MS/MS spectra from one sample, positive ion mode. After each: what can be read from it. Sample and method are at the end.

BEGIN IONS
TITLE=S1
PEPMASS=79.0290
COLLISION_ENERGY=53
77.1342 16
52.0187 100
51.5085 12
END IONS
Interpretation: Likely formula C4H2N2 ([M+H]+, ion C4H3N2+). A better scan would help confirm this. Retention 32.1 min.
Fragment ions: 52.0187 = C3H2N+ loss of HCN
Possible structures for C4H2N2 [M+H]+ (probability): 37% fumaronitrile, N#CC=CC#N; 63% not listed

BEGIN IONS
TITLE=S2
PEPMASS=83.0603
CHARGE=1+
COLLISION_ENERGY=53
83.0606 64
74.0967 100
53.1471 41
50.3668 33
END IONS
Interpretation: Ion formula probably C4H7N2+. A better scan would help confirm this. Much of the strong signal is not assigned to this ion. Retention 32.2 min.

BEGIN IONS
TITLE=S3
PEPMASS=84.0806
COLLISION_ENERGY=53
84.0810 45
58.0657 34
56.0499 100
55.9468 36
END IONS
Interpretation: Likely formula C5H9N ([M+H]+, ion C5H10N+). The spectrum may be mixed. Retention 32.1 min.
Fragment ions: 56.0499 = C3H6N+ loss of C2H4; 58.0657 = C3H8N+ loss of C2H2; 84.0810 = C5H10N+ (precursor)
Possible structures for C5H9N [M+H]+ (probability): 13% 2-ethyl-3-methyl-1H-azirine, CCC1=C(C)N1; 8% 1,2,3,6-Tetrahydropyridine, C1=CCNCC1; 4% N-ethylcycloprop-2-en-1-amine, CCNC1C=C1; 75% not listed

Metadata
Organism or sample type: Rattus norvegicus
Instrument: Thermo Q Exactive Orbitrap
Preparation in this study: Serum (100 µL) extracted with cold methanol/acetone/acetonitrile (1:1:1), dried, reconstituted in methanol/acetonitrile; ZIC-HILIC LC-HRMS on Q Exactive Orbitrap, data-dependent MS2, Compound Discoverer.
Treatment: fluoxetine
Material: serum
Dose: 15 mg/kg/day
Time: 3 weeks treatment
Health: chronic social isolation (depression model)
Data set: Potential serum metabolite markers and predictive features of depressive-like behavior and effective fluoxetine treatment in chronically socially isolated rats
